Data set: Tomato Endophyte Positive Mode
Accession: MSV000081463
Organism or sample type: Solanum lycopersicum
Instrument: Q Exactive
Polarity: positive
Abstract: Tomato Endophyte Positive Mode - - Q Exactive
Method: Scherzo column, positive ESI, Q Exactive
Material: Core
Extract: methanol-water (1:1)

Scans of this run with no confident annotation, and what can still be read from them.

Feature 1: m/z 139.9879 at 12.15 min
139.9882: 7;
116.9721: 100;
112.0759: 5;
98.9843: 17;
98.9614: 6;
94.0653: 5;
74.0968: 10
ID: Likely inorganic or metal-containing ion. Confidence 0.80.

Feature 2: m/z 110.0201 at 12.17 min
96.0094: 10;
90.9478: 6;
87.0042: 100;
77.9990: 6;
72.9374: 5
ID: Likely magnesium adduct ion: MgC2H4N3O+. Confidence 0.92.

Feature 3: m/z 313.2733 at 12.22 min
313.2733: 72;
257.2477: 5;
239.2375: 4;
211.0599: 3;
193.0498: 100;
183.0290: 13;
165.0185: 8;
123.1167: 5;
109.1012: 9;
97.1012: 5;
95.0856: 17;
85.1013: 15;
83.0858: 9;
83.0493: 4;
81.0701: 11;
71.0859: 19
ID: Ion formula probably C19H37O3+.

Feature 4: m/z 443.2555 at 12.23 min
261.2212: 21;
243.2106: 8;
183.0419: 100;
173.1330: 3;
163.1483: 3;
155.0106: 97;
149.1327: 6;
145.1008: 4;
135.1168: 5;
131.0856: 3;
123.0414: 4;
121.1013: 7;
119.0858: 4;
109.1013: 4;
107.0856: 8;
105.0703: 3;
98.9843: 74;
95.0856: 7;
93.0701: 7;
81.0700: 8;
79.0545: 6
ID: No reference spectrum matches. Formula candidates: C23H40O6P+ 0.55. Top candidate: [M+H]+ of C23H39O6P. Assuming C23H40O6P+: fragments: 261.2212 C18H29O+, 243.2106 C18H27+, 183.0419 C5H12O5P+, 155.0106 C3H8O5P+, 149.1327 C11H17+, 145.1008 C11H13+, 135.1168 C10H15+, 121.1013 C9H13+, 109.1013 C8H13+, 107.0856 C8H11+, 98.9843 H4O4P+, 95.0856 C7H11+, 93.0701 C7H9+, 81.0700 C6H9+, 79.0545 C6H7+.

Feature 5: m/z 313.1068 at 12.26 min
313.1063: 15 = precursor;
211.0604: 4;
193.0497: 100 = C10H9O4+ loss of C8H8O;
183.0290: 14 = C8H7O5+ loss of C10H10;
165.0185: 8 = C8H5O4+ loss of C10H12O;
95.0856: 4
ID: Likely formula C18H16O5 ([M+H]+, ion C18H17O5+). Confidence 0.72.
Chance of each structure for C18H16O5 [M+H]+: 0.08 C=CCc1c(O)cc(O)c2c1OC(c1ccc(O)cc1)CC2=O; 0.08 C=CCc1c(O)cc(O)c(C(=O)C=Cc2ccc(O)cc2)c1O; 0.08 C=CCc1c(O)cc2c(c1O)C(=O)CC(c1ccc(O)cc1)O2; 0.76 none of these

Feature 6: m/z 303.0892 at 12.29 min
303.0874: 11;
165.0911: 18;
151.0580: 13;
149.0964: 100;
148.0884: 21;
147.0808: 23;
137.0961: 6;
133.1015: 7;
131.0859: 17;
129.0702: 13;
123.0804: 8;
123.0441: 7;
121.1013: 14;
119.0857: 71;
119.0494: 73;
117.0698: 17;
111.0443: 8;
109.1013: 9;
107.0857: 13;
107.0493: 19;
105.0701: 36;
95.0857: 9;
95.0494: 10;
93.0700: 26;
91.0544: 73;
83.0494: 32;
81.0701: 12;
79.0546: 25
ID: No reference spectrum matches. Formula candidates: C13H19O6S+ 0.59; C16H16ClN2O2+ 0.16. Top candidate: [M+H]+ of C13H18O6S. Assuming C13H19O6S+: fragment formulas: 165.0911 C10H13O2+, 151.0580 C9H11S+, 149.0964 C10H13O+, 147.0808 C10H11O+, 137.0961 C9H13O+, 133.1015 C10H13+, 131.0859 C10H11+, 129.0702 C10H9+, 123.0804 C8H11O+, 123.0441 C7H7O2+, 121.1013 C9H13+, 119.0857 C9H11+, 119.0494 C8H7O+, 117.0698 C9H9+, 111.0443 C6H7O2+, 109.1013 C8H13+, 107.0857 C8H11+, 107.0493 C7H7O+, 105.0701 C8H9+, 95.0857 C7H11+, 95.0494 C6H7O+, 93.0700 C7H9+, 91.0544 C7H7+, 83.0494 C5H7O+, 81.0701 C6H9+, 79.0546 C6H7+.

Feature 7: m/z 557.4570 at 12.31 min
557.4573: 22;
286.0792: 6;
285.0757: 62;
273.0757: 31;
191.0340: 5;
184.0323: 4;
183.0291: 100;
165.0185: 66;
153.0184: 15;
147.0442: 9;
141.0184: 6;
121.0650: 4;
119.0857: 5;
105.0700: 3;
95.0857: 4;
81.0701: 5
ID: Ion formula C36H61O4+; adduct and structure open. This scan alone may not settle the call. Much of the strong signal is not assigned to this ion.

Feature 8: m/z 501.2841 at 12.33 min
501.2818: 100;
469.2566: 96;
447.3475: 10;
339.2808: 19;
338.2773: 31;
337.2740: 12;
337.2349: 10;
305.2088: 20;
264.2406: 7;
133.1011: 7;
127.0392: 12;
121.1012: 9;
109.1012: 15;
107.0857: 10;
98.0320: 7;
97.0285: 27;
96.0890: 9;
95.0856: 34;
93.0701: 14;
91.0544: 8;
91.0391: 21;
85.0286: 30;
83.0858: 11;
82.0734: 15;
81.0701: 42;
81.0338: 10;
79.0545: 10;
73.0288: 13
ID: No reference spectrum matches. Formula: undetermined. Neutral losses: CH4O to 469.2566. By mass alone: 133.1011 C10H13+, 127.0392 C6H7O3+, 121.1012 C9H13+, 109.1012 C8H13+, 107.0857 C8H11+, 97.0285 C5H5O2+, 95.0856 C7H11+, 93.0701 C7H9+, 91.0544 C7H7+, 91.0391 C3H7O3+, 85.0286 C4H5O2+, 83.0858 C6H11+, 81.0701 C6H9+, 81.0338 C5H5O+, 79.0545 C6H7+, 73.0288 C3H5O2+.

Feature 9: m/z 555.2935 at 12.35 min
555.2939: 100 = precursor;
447.3498: 4;
435.2384: 2 = C24H35O7+ loss of CH13O4P;
417.2269: 2;
403.2119: 17 = C23H31O6+ loss of C2H17O5P;
385.2010: 7 = C16H34O8P+ loss of C9H14O3;
289.1080: 5 = C16H17O5+;
285.0751: 12;
221.0447: 6 = C11H9O5+;
219.0298: 4 = C11H7O5+;
207.0295: 2 = C10H7O5+;
191.0345: 8 = C10H7O4+;
183.0289: 33 = C8H7O5+;
167.0340: 2 = C8H7O4+;
165.0189: 11 = C8H5O4+;
163.0385: 2;
155.0111: 2 = C3H8O5P+;
147.0443: 45 = C9H7O2+;
139.0390: 5 = C7H7O3+;
123.0807: 2 = C8H11O+;
123.0419: 5;
121.1008: 2;
119.0495: 4 = C8H7O+;
109.1013: 5 = C8H13+;
98.9841: 2 = H4O4P+;
95.0857: 4 = C7H11+;
91.0544: 2 = C7H7+;
81.0701: 5 = C6H9+
ID: Probably LPI 16:0, C25H49O12P, as [M+H-H2O]+. This scan alone may not settle the call. Confidence 0.77.

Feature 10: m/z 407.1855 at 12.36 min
407.1846: 33 = precursor;
351.1236: 6 = C21H19O5+ loss of C4H8;
327.1230: 9 = C19H19O5+ loss of C6H8;
299.0914: 6 = C17H15O5+ loss of C8H12;
287.1278: 100 = C17H19O4+ loss of C8H8O;
285.0758: 37 = C16H13O5+ loss of C9H14;
273.0759: 7 = C15H13O5+ loss of C10H14;
231.0656: 22 = C13H11O4+ loss of C12H16O;
219.0655: 13 = C12H11O4+ loss of C13H16O;
207.0656: 45 = C11H11O4+;
205.0499: 10 = C11H9O4+;
193.0498: 14 = C10H9O4+;
191.0337: 6 = C10H7O4+;
183.0291: 84 = C8H7O5+;
179.0342: 16 = C9H7O4+;
165.0185: 36 = C8H5O4+;
153.0187: 5 = C7H5O4+;
147.0446: 4 = C9H7O2+;
135.1171: 14 = C10H15+;
133.0649: 5 = C9H9O+;
123.1171: 4 = C9H15+;
121.0650: 4 = C8H9O+;
109.1013: 24 = C8H13+;
107.0857: 23 = C8H11+;
95.0857: 6 = C7H11+;
93.0701: 21 = C7H9+;
81.0701: 43 = C6H9+;
79.0545: 5 = C6H7+
ID: Likely formula C25H26O5 ([M+H]+, ion C25H27O5+). Confidence 0.83.
Chance of each structure for C25H26O5 [M+H]+: 0.07 Cycloaltilisin 7, CC(C)=CCCC1(C)C=Cc2c(cc(O)c3c2OC(c2ccc(O)cc2)CC3=O)O1; 0.03 CC(C)=CCCC1(C)C=Cc2c(cc3c(c2O)C(=O)CC(c2ccc(O)cc2)O3)O1 (in silico); 0.90 none of these

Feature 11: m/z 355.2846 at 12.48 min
337.2738: 34 = C21H37O3+ loss of H2O;
285.0759: 19;
263.2371: 65 = C18H31O+ loss of C3H8O3;
245.2267: 67 = C18H29+ loss of C3H10O4;
183.0291: 47;
175.1484: 18 = C13H19+ loss of C8H20O4;
165.0186: 21;
163.1484: 21 = C12H19+ loss of C9H20O4;
161.1328: 26 = C12H17+ loss of C9H22O4;
149.1328: 22 = C11H17+;
147.1169: 19 = C11H15+;
137.1326: 13 = C10H17+;
135.1169: 24 = C10H15+;
133.1013: 26 = C10H13+;
123.1170: 33 = C9H15+;
121.1013: 41 = C9H13+;
119.0857: 19 = C9H11+;
109.1014: 61 = C8H13+;
107.0857: 28 = C8H11+;
105.0700: 14 = C8H9+;
97.1013: 24 = C7H13+;
97.0649: 12 = C6H9O+;
95.0857: 97 = C7H11+;
93.0700: 34 = C7H9+;
91.0542: 17 = C7H7+;
83.0858: 31 = C6H11+;
81.0702: 100 = C6H9+;
79.0545: 24 = C6H7+
ID: Likely formula C21H38O4 ([M+H]+, ion C21H39O4+). Confidence 0.94.

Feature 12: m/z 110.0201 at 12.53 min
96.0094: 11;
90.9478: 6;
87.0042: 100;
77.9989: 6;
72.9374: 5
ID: Likely magnesium adduct ion: MgC2H4N3O+. Confidence 0.92.

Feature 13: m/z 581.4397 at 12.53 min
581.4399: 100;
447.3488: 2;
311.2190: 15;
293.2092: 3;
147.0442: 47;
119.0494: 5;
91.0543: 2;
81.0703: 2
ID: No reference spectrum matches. Formula candidates: C32H62NaO7+ 0.45.

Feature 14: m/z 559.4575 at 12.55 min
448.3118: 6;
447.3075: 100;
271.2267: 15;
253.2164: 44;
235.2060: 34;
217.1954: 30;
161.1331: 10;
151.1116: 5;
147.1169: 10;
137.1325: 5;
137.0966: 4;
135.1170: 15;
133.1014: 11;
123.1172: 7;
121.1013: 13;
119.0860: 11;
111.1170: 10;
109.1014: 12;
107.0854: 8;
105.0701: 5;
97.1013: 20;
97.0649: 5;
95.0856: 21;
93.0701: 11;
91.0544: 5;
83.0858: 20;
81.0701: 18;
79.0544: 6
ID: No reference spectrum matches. Formula: undetermined. By mass alone: 161.1331 C12H17+, 147.1169 C11H15+, 135.1170 C10H15+, 133.1014 C10H13+, 123.1172 C9H15+, 121.1013 C9H13+, 119.0860 C9H11+, 111.1170 C8H15+, 109.1014 C8H13+, 107.0854 C8H11+, 105.0701 C8H9+, 97.1013 C7H13+, 95.0856 C7H11+, 93.0701 C7H9+, 83.0858 C6H11+, 81.0701 C6H9+, 79.0544 C6H7+.

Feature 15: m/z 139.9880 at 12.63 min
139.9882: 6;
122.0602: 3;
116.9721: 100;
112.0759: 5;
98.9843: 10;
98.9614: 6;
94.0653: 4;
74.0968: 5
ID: Likely inorganic or metal-containing ion. Confidence 0.80.

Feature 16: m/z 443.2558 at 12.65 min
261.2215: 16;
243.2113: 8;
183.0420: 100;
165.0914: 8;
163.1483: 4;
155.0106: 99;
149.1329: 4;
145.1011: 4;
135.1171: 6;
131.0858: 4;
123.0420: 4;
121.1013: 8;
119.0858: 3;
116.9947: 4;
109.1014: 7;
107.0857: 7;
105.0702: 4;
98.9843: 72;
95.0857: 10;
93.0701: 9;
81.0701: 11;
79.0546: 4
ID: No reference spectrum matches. Formula candidates: C23H40O6P+ 0.61. Top candidate: [M+H]+ of C23H39O6P. Assuming C23H40O6P+: fragments: 261.2215 C18H29O+, 243.2113 C18H27+, 183.0420 C5H12O5P+, 165.0914 C10H13O2+, 163.1483 C12H19+, 155.0106 C3H8O5P+, 149.1329 C11H17+, 145.1011 C11H13+, 135.1171 C10H15+, 121.1013 C9H13+, 109.1014 C8H13+, 107.0857 C8H11+, 98.9843 H4O4P+, 95.0857 C7H11+, 93.0701 C7H9+, 81.0701 C6H9+, 79.0546 C6H7+.

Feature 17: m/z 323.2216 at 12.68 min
323.2214: 41 = precursor;
291.1958: 100 = C18H27O3+ loss of CH4O;
273.1850: 54 = C18H25O2+ loss of CH6O2;
245.1900: 49 = C17H25O+ loss of C2H6O3;
221.0455: 21;
165.0912: 25 = C10H13O2+ loss of C9H18O2;
147.1174: 23 = C11H15+ loss of C8H16O4;
137.0962: 47 = C9H13O+ loss of C10H18O3;
133.1015: 35 = C10H13+ loss of C9H18O4;
125.0961: 31 = C8H13O+ loss of C11H18O3;
123.0807: 41 = C8H11O+;
121.1014: 33 = C9H13+;
119.0857: 32 = C9H11+;
109.1014: 52 = C8H13+;
109.0652: 22 = C7H9O+;
107.0857: 52 = C8H11+;
105.0698: 29 = C8H9+;
97.1014: 28 = C7H13+;
97.0650: 38 = C6H9O+;
95.0857: 64 = C7H11+;
95.0493: 23 = C6H7O+;
93.0701: 70 = C7H9+;
91.0544: 32 = C7H7+;
85.0650: 35 = C5H9O+;
83.0859: 23 = C6H11+;
83.0495: 35 = C5H7O+;
81.0701: 59 = C6H9+;
79.0545: 66 = C6H7+
ID: A weak lead: FA 18:4;O2 methyl ester, C19H30O4, [M+H]+. Confidence 0.50.

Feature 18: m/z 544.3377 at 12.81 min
544.3383: 37 = precursor;
485.2646: 74 = C23H43NaO7P+ loss of C3H9N;
361.2712: 3;
339.2902: 34 = C21H39O3+;
146.9820: 100 = C2H5NaO4P+;
135.1171: 5 = C10H15+;
121.1014: 7 = C9H13+;
109.1014: 6 = C8H13+;
107.0857: 4;
104.1072: 3;
97.1013: 8 = C7H13+;
95.0856: 13 = C7H11+;
93.0701: 6 = C7H9+;
86.0966: 49 = C5H12N+;
83.0858: 12 = C6H11+;
81.0702: 10 = C6H9+;
79.0547: 3;
71.0860: 3;
71.0734: 5
ID: Probably LPC 18:1, C26H52NO7P, as [M+Na]+. Confidence 0.89.

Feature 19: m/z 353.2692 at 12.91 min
353.2690: 26 = precursor;
335.2582: 12 = C21H35O3+ loss of H2O;
261.2214: 100 = C18H29O+ loss of C3H8O3;
243.2110: 28 = C18H27+ loss of C3H10O4;
187.1483: 12 = C14H19+ loss of C7H18O4;
173.1328: 17 = C13H17+ loss of C8H20O4;
163.1484: 14 = C12H19+ loss of C9H18O4;
161.1327: 12 = C12H17+ loss of C9H20O4;
159.1171: 17 = C12H15+ loss of C9H22O4;
149.1328: 23 = C11H17+;
147.1171: 14 = C11H15+;
145.1014: 17 = C11H13+;
137.1327: 10 = C10H17+;
135.1170: 29 = C10H15+;
133.1014: 14 = C10H13+;
131.0857: 22 = C10H11+;
123.1169: 22 = C9H15+;
121.1014: 39 = C9H13+;
119.0857: 18 = C9H11+;
117.0700: 10 = C9H9+;
109.1013: 44 = C8H13+;
107.0857: 38 = C8H11+;
105.0701: 17 = C8H9+;
95.0857: 80 = C7H11+;
93.0700: 57 = C7H9+;
91.0544: 19 = C7H7+;
81.0702: 97 = C6H9+;
79.0545: 34 = C6H7+
ID: A weak lead: MG 18:3, C21H36O4, [M+H]+. Confidence 0.57.
